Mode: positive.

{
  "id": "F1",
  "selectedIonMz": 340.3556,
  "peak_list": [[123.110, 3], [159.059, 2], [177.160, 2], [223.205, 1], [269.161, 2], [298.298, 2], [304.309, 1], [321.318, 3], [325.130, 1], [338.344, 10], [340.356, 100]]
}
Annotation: Ion formula C22H46NO+; adduct and structure open. This scan alone may not settle the call. It comes off at 8.6 min.

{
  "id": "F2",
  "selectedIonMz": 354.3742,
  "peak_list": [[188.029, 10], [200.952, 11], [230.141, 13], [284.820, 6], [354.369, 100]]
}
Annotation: Tentative composition C23H48NO+. This scan alone may not settle the call. It comes off at 8.7 min.

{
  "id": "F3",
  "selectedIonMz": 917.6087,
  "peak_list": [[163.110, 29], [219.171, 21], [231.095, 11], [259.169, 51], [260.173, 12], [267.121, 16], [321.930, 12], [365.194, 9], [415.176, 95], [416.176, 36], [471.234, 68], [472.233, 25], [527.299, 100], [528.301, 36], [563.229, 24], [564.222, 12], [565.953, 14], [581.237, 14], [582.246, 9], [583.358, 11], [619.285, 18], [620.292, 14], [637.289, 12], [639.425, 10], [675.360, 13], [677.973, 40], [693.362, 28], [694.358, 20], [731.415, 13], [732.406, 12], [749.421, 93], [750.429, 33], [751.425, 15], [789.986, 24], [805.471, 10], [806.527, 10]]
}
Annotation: [M+H]+ of C56H84O10; best candidate, uncertain: CC(C)(C)c1cc(CCC(=O)OCC(CO)(COC(=O)CCc2cc(C(C)(C)C)c(O)c(C(C)(C)C)c2)COC(=O)CCc2cc(C(C)(C)C)c(O)c(C(C)(C)C)c2)cc(C(C)(C)C)c1O. This scan alone may not settle the call. (p = 0.60). It comes off at 8.8 min.
Possible structures for C56H84O10 [M+H]+ (probability): CC(C)(C)c1cc(CCC(=O)OCC(CO)(COC(=O)CCc2cc(C(C)(C)C)c(O)c(C(C)(C)C)c2)COC(=O)CCc2cc(C(C)(C)C)c(O)c(C(C)(C)C)c2)cc(C(C)(C)C)c1O, p=0.60; something else, p=0.40
Peak formulas, by exact mass: 163.110 C11H15O+; 219.171 C15H23O+; 259.169 C17H23O2+; 267.121 C14H19O5+; 365.194 C20H29O6+; 415.176 C23H27O7+; 527.299 C31H43O7+; 563.229 C32H35O9+; 581.237 C32H37O10+; 583.358 C35H51O7+; 619.285 C36H43O9+; 639.425 C39H59O7+; 693.362 C40H53O10+; 731.415 C44H59O9+; 749.421 C44H61O10+

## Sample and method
Source: Staphylococcus aureus
Mass spectrometer: maXis
Extract: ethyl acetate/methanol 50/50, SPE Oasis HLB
Material: bacterial isolate extract
Clinical group: atopic dermatitis
Study: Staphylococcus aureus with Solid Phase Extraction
Keywords: metabolomics, LC-MS
